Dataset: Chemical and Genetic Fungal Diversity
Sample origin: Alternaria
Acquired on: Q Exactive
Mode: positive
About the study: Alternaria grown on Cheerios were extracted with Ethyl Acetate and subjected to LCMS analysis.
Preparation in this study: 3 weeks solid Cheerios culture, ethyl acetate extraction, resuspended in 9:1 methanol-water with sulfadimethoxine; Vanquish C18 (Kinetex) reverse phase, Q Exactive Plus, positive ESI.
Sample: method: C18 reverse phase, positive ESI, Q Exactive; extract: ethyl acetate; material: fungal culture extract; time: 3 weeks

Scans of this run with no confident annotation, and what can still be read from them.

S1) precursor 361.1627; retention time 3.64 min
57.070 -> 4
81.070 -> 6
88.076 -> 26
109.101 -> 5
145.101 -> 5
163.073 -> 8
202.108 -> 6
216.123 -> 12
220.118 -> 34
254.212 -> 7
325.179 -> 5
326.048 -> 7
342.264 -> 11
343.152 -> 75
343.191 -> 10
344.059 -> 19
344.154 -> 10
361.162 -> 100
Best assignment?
C18H26NaO6+; most likely C18H26O6 as [M+Na]+. No structure assigned.

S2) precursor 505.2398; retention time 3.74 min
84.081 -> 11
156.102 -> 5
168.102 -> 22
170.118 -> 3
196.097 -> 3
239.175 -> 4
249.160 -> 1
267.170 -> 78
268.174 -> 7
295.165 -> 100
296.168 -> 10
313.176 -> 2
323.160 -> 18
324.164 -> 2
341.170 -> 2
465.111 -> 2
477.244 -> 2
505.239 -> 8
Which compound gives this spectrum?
Fragments with one fitting formula: 84.081 C5H10N+. Candidate ion formulas, none certain: C23H41N2O6S2+ 0.14.

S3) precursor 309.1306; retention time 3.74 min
59.049 -> 8 <C3H7O+>
81.070 -> 8 <C6H9+>
86.096 -> 5
99.044 -> 21 <C5H7O2+>
102.091 -> 7
115.039 -> 4 <C5H7O3+>
123.117 -> 10 <C9H15+>
143.094 -> 5
159.065 -> 91 <C7H11O4+>
160.069 -> 11
196.095 -> 5
202.107 -> 8
212.972 -> 4
230.982 -> 6
247.108 -> 3
265.107 -> 9
291.196 -> 4
309.131 -> 100 <C14H22NaO6+ precursor>
Which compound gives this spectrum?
Best ion formula, uncertain: C14H22NaO6+. This ion alone may not settle the call.
